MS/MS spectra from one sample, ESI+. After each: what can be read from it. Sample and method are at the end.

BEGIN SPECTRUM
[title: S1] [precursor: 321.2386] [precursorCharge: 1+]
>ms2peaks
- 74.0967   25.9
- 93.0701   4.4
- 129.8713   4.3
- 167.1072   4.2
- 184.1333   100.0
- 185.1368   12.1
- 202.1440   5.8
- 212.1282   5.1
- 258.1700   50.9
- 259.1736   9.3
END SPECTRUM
Small ions: 74.0967 C4H12N+. Candidate ion formulas, none certain: C15H33N2O5+ (score 0.19, explains 36%). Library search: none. It comes off at 143 s.

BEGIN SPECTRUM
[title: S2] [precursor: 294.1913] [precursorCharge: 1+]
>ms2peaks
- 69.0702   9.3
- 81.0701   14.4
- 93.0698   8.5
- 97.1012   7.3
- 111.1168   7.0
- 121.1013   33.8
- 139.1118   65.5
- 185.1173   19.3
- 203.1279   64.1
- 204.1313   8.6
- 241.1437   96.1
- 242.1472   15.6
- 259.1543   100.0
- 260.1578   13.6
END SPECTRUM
Probably MG 10:1;O2, C13H24O6, as [M+NH4]+. It comes off at 182 s.
Peak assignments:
  69.0702: C5H9+
  81.0701: C6H9+
  93.0698: C7H9+
  97.1012: C7H13+
  111.1168: C8H15+
  121.1013: C9H13+
  139.1118: C9H15O+
  185.1173: C10H17O3+
  203.1279: C10H19O4+ (C3H9NO2 lost)
  241.1437: C13H21O4+ (2 H2O + NH3 lost)
  259.1543: C13H23O5+ (H2O + NH3 lost)

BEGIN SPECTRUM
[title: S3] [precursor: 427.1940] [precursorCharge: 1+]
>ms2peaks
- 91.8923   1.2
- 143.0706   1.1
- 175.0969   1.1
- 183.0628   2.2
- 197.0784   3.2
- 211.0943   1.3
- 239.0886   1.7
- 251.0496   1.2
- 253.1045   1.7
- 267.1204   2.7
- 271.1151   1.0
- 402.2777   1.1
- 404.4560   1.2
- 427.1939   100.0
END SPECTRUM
Tentative composition C19H32NaO9+. It comes off at 209 s.
Peak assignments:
  143.0706: C7H11O3+
  175.0969: C8H15O4+
  183.0628: C7H12NaO4+
  197.0784: C8H14NaO4+
  211.0943: C9H16NaO4+
  239.0886: C10H16NaO5+
  253.1045: C11H18NaO5+
  267.1204: C12H20NaO5+
  271.1151: C11H20NaO6+
  427.1939: C19H32NaO9+ precursor

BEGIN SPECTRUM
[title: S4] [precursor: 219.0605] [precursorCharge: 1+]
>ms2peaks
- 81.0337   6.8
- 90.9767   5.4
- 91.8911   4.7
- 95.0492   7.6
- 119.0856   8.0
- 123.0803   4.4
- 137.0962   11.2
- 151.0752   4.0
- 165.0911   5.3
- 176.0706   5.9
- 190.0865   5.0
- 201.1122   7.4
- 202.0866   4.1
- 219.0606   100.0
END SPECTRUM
Small ions: 119.0856 C9H11+, 81.0337 C5H5O+. No confident formula. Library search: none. It comes off at 150 s.

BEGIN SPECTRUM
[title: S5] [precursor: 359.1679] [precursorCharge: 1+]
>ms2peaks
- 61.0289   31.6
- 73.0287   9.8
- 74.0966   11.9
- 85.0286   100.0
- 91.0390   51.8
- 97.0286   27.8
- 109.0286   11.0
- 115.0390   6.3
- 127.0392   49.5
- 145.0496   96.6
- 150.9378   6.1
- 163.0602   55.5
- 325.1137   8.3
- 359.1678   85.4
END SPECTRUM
Small ions: 163.0602 C6H11O5+, 145.0496 C6H9O4+, 127.0392 C6H7O3+, 115.0390 C5H7O3+, 109.0286 C6H5O2+, 97.0286 C5H5O2+, 91.0390 C3H7O3+, 85.0286 C4H5O2+, 74.0966 C4H12N+, 73.0287 C3H5O2+, 61.0289 C2H5O2+. Often a marker: 163.0602 (hexose oxonium); isomers are possible. No confident formula. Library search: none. It comes off at 142 s.

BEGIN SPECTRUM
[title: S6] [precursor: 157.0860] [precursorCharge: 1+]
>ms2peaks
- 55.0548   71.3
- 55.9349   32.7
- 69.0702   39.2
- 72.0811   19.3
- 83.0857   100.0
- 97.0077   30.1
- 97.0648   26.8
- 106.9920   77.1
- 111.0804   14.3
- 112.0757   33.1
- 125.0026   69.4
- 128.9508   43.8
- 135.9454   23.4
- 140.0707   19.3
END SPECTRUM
Precursor loses CH2O2 to 111.0804, C2H4O2 to 97.0648, C2H2O3 to 83.0857. Small ions: 112.0757 C6H10NO+, 111.0804 C7H11O+, 97.0648 C6H9O+, 83.0857 C6H11+, 69.0702 C5H9+, 55.0548 C4H7+. No confident formula. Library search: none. It comes off at 140 s.

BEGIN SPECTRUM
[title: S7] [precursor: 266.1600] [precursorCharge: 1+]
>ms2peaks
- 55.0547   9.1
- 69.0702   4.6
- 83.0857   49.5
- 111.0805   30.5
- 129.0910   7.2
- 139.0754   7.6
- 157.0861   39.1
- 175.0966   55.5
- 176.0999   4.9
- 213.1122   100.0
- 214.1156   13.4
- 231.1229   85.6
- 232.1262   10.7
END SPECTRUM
A weak lead: MG 8:1;O2, C11H20O6, [M+NH4]+. It comes off at 146 s.
Peak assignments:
  55.0547: C4H7+
  69.0702: C5H9+
  83.0857: C6H11+
  111.0805: C7H11O+
  129.0910: C7H13O2+
  139.0754: C8H11O2+
  157.0861: C8H13O3+
  175.0966: C8H15O4+ (C3H9NO2 lost)
  213.1122: C11H17O4+ (2 H2O + NH3 lost)
  231.1229: C11H19O5+ (H2O + NH3 lost)

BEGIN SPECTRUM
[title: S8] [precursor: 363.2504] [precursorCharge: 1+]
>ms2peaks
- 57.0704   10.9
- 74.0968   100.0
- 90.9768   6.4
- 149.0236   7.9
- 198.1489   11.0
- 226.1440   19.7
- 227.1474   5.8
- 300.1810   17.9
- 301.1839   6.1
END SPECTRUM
Small ions: 74.0968 C4H12N+, 57.0704 C4H9+. No confident formula. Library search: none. It comes off at 159 s.

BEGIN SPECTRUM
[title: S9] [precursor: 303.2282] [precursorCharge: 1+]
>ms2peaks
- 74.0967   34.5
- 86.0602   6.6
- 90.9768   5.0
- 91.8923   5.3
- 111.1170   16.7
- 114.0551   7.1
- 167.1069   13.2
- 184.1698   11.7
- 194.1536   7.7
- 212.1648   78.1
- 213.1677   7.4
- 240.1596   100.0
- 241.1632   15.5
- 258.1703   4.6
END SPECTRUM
Tentative composition C15H31N2O4+. Another ion of the same compound would help confirm this. It comes off at 186 s.
Peak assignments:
  74.0967: C4H12N+
  86.0602: C4H8NO+
  111.1170: C8H15+
  114.0551: C5H8NO2+
  184.1698: C11H22NO+
  194.1536: C12H20NO+
  212.1648: C12H22NO2+ (C3H9NO2 lost)
  240.1596: C13H22NO3+ (C2H9NO lost)
  258.1703: C13H24NO4+ (C2H7N lost)

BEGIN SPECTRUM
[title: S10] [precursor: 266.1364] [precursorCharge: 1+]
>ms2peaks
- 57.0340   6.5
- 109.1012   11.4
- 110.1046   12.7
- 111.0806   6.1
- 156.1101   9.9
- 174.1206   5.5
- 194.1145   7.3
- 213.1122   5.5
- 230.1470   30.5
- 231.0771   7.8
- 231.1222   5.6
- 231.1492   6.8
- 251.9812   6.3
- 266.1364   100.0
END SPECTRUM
The ion is C12H21NNaO4+. Another ion of the same compound would help confirm this. It comes off at 168 s.

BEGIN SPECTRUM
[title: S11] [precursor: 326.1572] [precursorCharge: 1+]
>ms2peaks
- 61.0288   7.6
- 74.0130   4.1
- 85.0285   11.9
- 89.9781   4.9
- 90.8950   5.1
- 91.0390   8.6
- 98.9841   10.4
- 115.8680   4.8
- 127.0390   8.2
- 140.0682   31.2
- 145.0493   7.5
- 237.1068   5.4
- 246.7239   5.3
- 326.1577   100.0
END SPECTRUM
Small ions: 127.0390 C6H7O3+, 91.0390 C3H7O3+, 85.0285 C4H5O2+, 61.0288 C2H5O2+. Candidate ion formulas, none certain: C14H25NNaO6+ (score 0.12, explains 69%). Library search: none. It comes off at 138 s.

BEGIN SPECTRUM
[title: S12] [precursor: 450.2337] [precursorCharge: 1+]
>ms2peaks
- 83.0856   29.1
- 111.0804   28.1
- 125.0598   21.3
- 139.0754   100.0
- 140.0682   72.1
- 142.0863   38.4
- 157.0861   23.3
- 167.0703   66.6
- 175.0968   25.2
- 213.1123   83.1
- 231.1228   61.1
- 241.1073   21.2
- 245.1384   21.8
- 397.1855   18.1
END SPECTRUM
Small ions: 157.0861 C8H13O3+, 142.0863 C7H12NO2+, 125.0598 C7H9O2+, 111.0804 C7H11O+, 83.0856 C6H11+. No confident formula. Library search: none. It comes off at 192 s.

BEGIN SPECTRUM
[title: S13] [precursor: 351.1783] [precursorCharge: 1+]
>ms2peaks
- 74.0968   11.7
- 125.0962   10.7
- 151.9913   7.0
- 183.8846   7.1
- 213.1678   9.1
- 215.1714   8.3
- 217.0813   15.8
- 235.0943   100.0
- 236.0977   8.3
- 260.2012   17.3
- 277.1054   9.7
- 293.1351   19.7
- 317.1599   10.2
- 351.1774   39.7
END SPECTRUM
Small ions: 125.0962 C8H13O+, 74.0968 C4H12N+. No confident formula. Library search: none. It comes off at 185 s.

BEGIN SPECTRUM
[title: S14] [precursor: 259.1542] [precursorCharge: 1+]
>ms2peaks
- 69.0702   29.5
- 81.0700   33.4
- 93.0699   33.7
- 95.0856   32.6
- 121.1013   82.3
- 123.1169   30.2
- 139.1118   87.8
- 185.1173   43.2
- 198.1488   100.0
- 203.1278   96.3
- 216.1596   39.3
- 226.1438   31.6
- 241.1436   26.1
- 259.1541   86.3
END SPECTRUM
The ion is C13H23O5+. It comes off at 179 s.
Peak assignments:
  69.0702: C5H9+
  81.0700: C6H9+
  93.0699: C7H9+
  95.0856: C7H11+
  121.1013: C9H13+
  123.1169: C9H15+
  139.1118: C9H15O+
  185.1173: C10H17O3+ (C3H6O2 lost)
  203.1278: C10H19O4+ (C3H4O lost)
  241.1436: C13H21O4+ (H2O lost)
  259.1541: C13H23O5+ precursor

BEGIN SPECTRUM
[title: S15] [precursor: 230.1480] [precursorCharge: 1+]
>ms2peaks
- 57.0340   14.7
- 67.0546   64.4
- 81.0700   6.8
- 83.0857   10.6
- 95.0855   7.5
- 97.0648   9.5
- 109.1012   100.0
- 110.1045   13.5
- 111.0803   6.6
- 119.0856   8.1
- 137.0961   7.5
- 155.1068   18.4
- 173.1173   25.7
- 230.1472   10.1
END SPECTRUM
Small ions: 173.1173 C9H17O3+, 155.1068 C9H15O2+, 111.0803 C7H11O+, 97.0648 C6H9O+, 95.0855 C7H11+. No confident formula. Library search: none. It comes off at 169 s.

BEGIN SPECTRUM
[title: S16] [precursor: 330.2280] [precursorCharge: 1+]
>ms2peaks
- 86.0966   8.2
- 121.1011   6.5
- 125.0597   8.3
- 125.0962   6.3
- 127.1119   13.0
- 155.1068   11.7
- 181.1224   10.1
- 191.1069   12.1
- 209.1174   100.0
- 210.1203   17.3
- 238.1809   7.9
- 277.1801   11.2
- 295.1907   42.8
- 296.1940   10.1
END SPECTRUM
C17H32NO5+; most likely C17H28O5 as [M+NH4]+. No structure assigned. Some main peaks are unassigned, so the spectrum may be mixed. It comes off at 202 s.

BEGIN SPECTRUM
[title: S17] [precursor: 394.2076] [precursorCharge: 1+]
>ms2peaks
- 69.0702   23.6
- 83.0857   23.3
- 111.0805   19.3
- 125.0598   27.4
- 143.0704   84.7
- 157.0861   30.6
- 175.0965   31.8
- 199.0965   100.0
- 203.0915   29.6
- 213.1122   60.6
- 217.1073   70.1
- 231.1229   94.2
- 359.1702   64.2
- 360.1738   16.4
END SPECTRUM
Tentative composition C17H32NO9+. This spectrum alone may not be enough to confirm it. It comes off at 184 s.
Peak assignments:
  69.0702: C5H9+
  83.0857: C6H11+
  111.0805: C7H11O+
  125.0598: C7H9O2+
  143.0704: C7H11O3+
  157.0861: C8H13O3+
  175.0965: C8H15O4+
  199.0965: C10H15O4+
  203.0915: C9H15O5+
  213.1122: C11H17O4+
  217.1073: C10H17O5+
  231.1229: C11H19O5+
  359.1702: C17H27O8+ (H2O + NH3 lost)

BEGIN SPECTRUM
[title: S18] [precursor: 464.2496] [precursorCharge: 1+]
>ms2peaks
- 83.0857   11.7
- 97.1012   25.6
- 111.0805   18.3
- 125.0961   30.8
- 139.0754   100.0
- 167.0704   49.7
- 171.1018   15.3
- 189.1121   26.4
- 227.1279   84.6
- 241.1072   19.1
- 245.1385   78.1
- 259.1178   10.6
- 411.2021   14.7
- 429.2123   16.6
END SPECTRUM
Tentative composition C21H38NO10+. It comes off at 205 s.
Peak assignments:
  83.0857: C6H11+
  97.1012: C7H13+
  111.0805: C7H11O+
  125.0961: C8H13O+
  139.0754: C8H11O2+
  167.0704: C9H11O3+
  171.1018: C9H15O3+
  189.1121: C9H17O4+
  227.1279: C12H19O4+
  241.1072: C12H17O5+
  245.1385: C12H21O5+
  259.1178: C12H19O6+
  411.2021: C21H31O8+ (2 H2O + NH3 lost)
  429.2123: C21H33O9+ (H2O + NH3 lost)

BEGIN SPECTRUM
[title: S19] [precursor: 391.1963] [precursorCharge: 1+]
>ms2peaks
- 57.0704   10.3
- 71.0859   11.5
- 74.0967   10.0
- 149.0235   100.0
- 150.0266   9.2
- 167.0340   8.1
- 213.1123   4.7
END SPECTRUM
Tentative composition C18H31O9+. Another ion of the same compound would help confirm this. It comes off at 199 s.
Peak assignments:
  57.0704: C4H9+
  71.0859: C5H11+
  149.0235: C8H5O3+
  167.0340: C8H7O4+
  213.1123: C11H17O4+

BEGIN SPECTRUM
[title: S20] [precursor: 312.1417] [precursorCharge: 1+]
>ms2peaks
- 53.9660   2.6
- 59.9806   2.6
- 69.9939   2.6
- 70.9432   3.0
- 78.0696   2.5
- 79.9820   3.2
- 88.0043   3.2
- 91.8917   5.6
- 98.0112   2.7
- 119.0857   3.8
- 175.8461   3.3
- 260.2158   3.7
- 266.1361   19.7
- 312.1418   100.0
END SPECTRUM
Tentative composition C13H23NNaO6+. Another ion of the same compound would help confirm this. It comes off at 158 s.

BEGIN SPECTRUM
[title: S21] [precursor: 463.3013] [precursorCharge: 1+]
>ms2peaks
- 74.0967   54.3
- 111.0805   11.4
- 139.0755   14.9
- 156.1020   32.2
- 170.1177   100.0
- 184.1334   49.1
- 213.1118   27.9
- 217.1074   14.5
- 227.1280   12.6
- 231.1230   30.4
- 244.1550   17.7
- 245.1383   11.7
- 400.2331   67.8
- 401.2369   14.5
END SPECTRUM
Tentative composition C22H43N2O8+. It comes off at 197 s.
Peak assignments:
  74.0967: C4H12N+
  111.0805: C7H11O+
  139.0755: C8H11O2+
  156.1020: C8H14NO2+
  170.1177: C9H16NO2+
  184.1334: C10H18NO2+
  213.1118: C11H17O4+
  217.1074: C10H17O5+
  227.1280: C12H19O4+
  231.1230: C11H19O5+
  244.1550: C12H22NO4+
  245.1383: C12H21O5+
  400.2331: C20H34NO7+ (C2H9NO lost)

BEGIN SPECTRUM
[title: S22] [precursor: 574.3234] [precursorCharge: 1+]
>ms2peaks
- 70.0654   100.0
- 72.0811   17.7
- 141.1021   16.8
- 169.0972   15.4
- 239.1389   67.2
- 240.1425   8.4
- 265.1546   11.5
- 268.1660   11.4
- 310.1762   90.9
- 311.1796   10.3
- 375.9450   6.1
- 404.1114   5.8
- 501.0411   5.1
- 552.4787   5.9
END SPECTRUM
Tentative composition C29H44N5O7+. It comes off at 204 s.
Peak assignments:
  70.0654: C4H8N+
  72.0811: C4H10N+
  141.1021: C7H13N2O+
  169.0972: C8H13N2O2+
  239.1389: C12H19N2O3+
  265.1546: C14H21N2O3+
  268.1660: C13H22N3O3+
  310.1762: C15H24N3O4+

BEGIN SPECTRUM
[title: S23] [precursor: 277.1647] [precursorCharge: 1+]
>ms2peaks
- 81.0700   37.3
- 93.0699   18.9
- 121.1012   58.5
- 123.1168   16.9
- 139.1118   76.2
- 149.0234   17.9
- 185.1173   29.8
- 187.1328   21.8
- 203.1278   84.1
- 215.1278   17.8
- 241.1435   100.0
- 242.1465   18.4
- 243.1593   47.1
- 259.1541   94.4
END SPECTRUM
Probably MG 10:1;O2, C13H24O6, as [M+H]+. It comes off at 184 s.
Peak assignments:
  81.0700: C6H9+
  93.0699: C7H9+
  121.1012: C9H13+
  123.1168: C9H15+
  139.1118: C9H15O+
  185.1173: C10H17O3+ (C3H8O3 lost)
  187.1328: C10H19O3+ (C3H6O3 lost)
  203.1278: C10H19O4+ (C3H6O2 lost)
  215.1278: C11H19O4+ (C2H6O2 lost)
  241.1435: C13H21O4+ (2 H2O lost)
  259.1541: C13H23O5+ (H2O lost)

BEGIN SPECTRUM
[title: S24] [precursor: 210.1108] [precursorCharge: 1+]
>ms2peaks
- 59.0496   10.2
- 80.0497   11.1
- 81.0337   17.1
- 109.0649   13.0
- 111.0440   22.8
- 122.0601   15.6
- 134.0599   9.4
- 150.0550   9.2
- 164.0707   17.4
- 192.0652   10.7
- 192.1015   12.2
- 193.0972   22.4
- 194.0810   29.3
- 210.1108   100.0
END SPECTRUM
Small ions: 122.0601 C7H8NO+, 111.0440 C6H7O2+, 109.0649 C7H9O+, 81.0337 C5H5O+, 80.0497 C5H6N+, 59.0496 C3H7O+. No confident formula. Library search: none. It comes off at 137 s.

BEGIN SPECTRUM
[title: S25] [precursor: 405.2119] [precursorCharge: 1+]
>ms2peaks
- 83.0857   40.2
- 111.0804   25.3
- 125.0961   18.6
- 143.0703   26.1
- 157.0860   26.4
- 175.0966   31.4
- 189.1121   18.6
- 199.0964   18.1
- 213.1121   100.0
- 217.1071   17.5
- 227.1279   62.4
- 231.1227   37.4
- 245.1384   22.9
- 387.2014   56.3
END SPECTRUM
Tentative composition C19H33O9+. It comes off at 209 s.
Peak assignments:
  83.0857: C6H11+
  111.0804: C7H11O+
  125.0961: C8H13O+
  143.0703: C7H11O3+
  157.0860: C8H13O3+
  175.0966: C8H15O4+
  189.1121: C9H17O4+
  199.0964: C10H15O4+
  213.1121: C11H17O4+
  217.1071: C10H17O5+
  227.1279: C12H19O4+
  231.1227: C11H19O5+
  245.1384: C12H21O5+
  387.2014: C19H31O8+ (H2O lost)

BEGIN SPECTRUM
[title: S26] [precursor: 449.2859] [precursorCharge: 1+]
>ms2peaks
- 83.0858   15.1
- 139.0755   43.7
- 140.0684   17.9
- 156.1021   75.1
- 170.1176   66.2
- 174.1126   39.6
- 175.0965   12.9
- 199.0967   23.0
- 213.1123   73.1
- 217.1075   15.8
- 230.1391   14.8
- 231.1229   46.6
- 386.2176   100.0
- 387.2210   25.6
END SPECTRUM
Candidate ion formulas, none certain: C21H41N2O8+ (score 0.59, explains 91%). Under C21H41N2O8+: fragment formulas: 386.2176 C19H32NO7+, 231.1229 C11H19O5+, 230.1391 C11H20NO4+, 217.1075 C10H17O5+, 213.1123 C11H17O4+, 199.0967 C10H15O4+, 175.0965 C8H15O4+, 174.1126 C8H16NO3+, 170.1176 C9H16NO2+, 156.1021 C8H14NO2+, 139.0755 C8H11O2+, 83.0858 C6H11+. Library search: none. It comes off at 189 s.

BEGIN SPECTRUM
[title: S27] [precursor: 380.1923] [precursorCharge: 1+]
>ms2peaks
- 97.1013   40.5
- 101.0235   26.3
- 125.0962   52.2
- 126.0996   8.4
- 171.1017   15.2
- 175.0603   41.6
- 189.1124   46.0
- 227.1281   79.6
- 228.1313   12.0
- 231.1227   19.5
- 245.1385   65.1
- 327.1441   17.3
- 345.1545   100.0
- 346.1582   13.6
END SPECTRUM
Tentative composition C16H30NO9+. It comes off at 187 s.
Peak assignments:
  97.1013: C7H13+
  101.0235: C4H5O3+
  125.0962: C8H13O+
  171.1017: C9H15O3+
  175.0603: C7H11O5+
  189.1124: C9H17O4+
  227.1281: C12H19O4+
  231.1227: C11H19O5+
  245.1385: C12H21O5+
  327.1441: C16H23O7+ (2 H2O + NH3 lost)
  345.1545: C16H25O8+ (H2O + NH3 lost)

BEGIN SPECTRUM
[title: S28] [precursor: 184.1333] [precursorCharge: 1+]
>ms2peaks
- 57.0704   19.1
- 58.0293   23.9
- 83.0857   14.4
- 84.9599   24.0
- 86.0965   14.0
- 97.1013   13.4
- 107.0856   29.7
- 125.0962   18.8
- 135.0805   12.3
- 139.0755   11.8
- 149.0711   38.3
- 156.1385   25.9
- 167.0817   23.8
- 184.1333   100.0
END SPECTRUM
The ion is C10H18NO2+. Another ion of the same compound would help confirm this. It comes off at 148 s.
Peak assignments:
  57.0704: C4H9+
  58.0293: C2H4NO+
  83.0857: C6H11+
  86.0965: C5H12N+ (C5H6O2 lost)
  97.1013: C7H13+ (C3H5NO2 lost)
  107.0856: C8H11+ (C2H7NO2 lost)
  125.0962: C8H13O+ (C2H5NO lost)
  135.0805: C9H11O+ (CH7NO lost)
  139.0755: C8H11O2+ (C2H7N lost)
  156.1385: C9H18NO+ (CO lost)
  184.1333: C10H18NO2+ precursor

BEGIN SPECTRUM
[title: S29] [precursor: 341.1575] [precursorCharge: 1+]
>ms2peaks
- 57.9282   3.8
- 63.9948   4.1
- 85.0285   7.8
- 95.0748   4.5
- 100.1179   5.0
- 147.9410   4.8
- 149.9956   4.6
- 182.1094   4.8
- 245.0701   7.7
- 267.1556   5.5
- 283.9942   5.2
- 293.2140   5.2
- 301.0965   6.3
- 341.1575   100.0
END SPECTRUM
Tentative composition C15H26NaO7+. Another ion of the same compound would help confirm this. It comes off at 160 s.

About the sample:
Organism: Homo sapiens
Mass spectrometer: Q Exactive
Material: human milk
